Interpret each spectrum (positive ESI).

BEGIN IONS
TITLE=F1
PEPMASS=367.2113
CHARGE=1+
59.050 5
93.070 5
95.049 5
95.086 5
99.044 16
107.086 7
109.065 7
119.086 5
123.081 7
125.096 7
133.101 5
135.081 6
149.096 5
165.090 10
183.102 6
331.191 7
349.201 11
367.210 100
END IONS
C20H31O6+; most likely C20H30O6 as [M+H]+. No structure assigned. Confidence 0.81. RT 187 s.
Peak assignments: 59.050 = C3H7O+ | 93.070 = C7H9+ | 95.049 = C6H7O+ | 95.086 = C7H11+ | 99.044 = C5H7O2+ | 107.086 = C8H11+ | 109.065 = C7H9O+ | 119.086 = C9H11+ | 149.096 = C10H13O+ | 183.102 = C10H15O3+ | 331.191 = C20H27O4+ | 349.201 = C20H29O5+ | 367.210 = C20H31O6+ precursor

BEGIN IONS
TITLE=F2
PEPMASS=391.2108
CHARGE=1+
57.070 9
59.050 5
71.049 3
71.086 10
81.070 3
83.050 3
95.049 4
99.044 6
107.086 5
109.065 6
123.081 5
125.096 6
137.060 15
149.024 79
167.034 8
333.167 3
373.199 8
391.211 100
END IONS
Best ion formula, uncertain: C20H32NaO6+. Confidence 0.67. RT 190 s.
Peak assignments: 57.070 = C4H9+ | 59.050 = C3H7O+ | 71.049 = C4H7O+ | 71.086 = C5H11+ | 81.070 = C6H9+ | 83.050 = C5H7O+ | 95.049 = C6H7O+ | 99.044 = C5H7O2+ | 107.086 = C8H11+ | 109.065 = C7H9O+ | 137.060 = C8H9O2+ | 149.024 = C8H5O3+ | 167.034 = C8H7O4+ | 333.167 = C17H26NaO5+ | 373.199 = C20H30NaO5+ | 391.211 = C20H32NaO6+ precursor

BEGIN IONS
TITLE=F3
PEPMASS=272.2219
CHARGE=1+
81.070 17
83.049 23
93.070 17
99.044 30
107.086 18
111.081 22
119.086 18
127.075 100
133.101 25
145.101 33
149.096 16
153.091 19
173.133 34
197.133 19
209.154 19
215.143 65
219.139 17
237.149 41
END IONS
C15H30NO3+; most likely C15H26O3 as [M+NH4]+. No structure assigned. Confidence 0.81. RT 190 s.
Peak assignments: 81.070 = C6H9+ | 83.049 = C5H7O+ | 93.070 = C7H9+ | 99.044 = C5H7O2+ | 107.086 = C8H11+ | 111.081 = C7H11O+ | 119.086 = C9H11+ | 127.075 = C7H11O2+ | 145.101 = C11H13+ | 149.096 = C10H13O+ | 173.133 = C13H17+ | 209.154 = C13H21O2+

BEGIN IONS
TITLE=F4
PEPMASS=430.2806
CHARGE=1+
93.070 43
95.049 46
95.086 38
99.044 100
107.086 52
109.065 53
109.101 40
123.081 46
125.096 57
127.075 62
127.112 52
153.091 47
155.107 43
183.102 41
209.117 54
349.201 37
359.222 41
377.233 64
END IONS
C22H40NO7+; most likely C22H36O7 as [M+NH4]+. No structure assigned. Confidence 0.85. RT 192 s.
Peak assignments: 93.070 = C7H9+ | 95.049 = C6H7O+ | 95.086 = C7H11+ | 99.044 = C5H7O2+ | 107.086 = C8H11+ | 109.065 = C7H9O+ | 109.101 = C8H13+ | 127.075 = C7H11O2+ | 127.112 = C8H15O+ | 153.091 = C9H13O2+ | 155.107 = C9H15O2+ | 183.102 = C10H15O3+ | 209.117 = C12H17O3+ | 349.201 = C20H29O5+ | 359.222 = C22H31O4+ | 377.233 = C22H33O5+

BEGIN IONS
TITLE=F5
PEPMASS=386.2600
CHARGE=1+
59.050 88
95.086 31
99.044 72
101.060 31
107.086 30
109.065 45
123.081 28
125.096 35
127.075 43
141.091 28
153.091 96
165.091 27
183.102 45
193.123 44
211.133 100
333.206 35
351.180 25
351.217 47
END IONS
Fragments with one fitting formula: 109.065 C7H9O+, 107.086 C8H11+, 101.060 C5H9O2+, 99.044 C5H7O2+, 95.086 C7H11+, 59.050 C3H7O+. No confident formula. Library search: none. RT 192 s.

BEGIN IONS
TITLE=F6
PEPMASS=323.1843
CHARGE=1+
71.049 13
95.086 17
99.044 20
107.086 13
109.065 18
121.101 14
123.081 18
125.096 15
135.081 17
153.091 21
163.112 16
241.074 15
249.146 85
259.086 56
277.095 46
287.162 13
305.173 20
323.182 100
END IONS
Best ion formula, uncertain: C16H28NaO5+. This scan alone may not settle the call. Confidence 0.72. RT 193 s.
Peak assignments: 71.049 = C4H7O+ | 95.086 = C7H11+ | 99.044 = C5H7O2+ | 107.086 = C8H11+ | 109.065 = C7H9O+ | 153.091 = C9H13O2+ | 163.112 = C11H15O+ | 249.146 = C13H22NaO3+ | 305.173 = C16H26NaO4+ | 323.182 = C16H28NaO5+ precursor

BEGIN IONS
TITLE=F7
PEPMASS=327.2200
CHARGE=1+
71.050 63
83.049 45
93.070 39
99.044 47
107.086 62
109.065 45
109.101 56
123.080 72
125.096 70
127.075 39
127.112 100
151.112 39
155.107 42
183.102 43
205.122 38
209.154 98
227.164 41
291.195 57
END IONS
Fragments with one fitting formula: 127.112 C8H15O+, 127.075 C7H11O2+, 109.101 C8H13+, 109.065 C7H9O+, 107.086 C8H11+, 99.044 C5H7O2+, 93.070 C7H9+, 83.049 C5H7O+, 71.050 C4H7O+. No confident formula. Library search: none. RT 198 s.

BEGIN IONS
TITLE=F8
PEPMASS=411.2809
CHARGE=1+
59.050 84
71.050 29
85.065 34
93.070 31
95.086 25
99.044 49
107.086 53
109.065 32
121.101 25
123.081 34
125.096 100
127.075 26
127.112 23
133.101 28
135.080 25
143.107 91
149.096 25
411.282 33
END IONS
Fragments with one fitting formula: 149.096 C10H13O+, 143.107 C8H15O2+, 127.112 C8H15O+, 127.075 C7H11O2+, 109.065 C7H9O+, 107.086 C8H11+, 99.044 C5H7O2+, 95.086 C7H11+, 93.070 C7H9+, 85.065 C5H9O+, 71.050 C4H7O+, 59.050 C3H7O+. No confident formula. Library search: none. RT 201 s.

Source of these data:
Organism or sample type: Homo sapiens
Mass spectrometer: Q Exactive
Preparation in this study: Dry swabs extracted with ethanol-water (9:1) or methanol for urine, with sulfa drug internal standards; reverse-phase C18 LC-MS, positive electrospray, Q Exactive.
Run details: clinical group: healthy; material: oral cavity; extract: ethanol-water (9:1); method: C18 positive ESI, Q Exactive
Title: Amerindians UrbanizationGradient
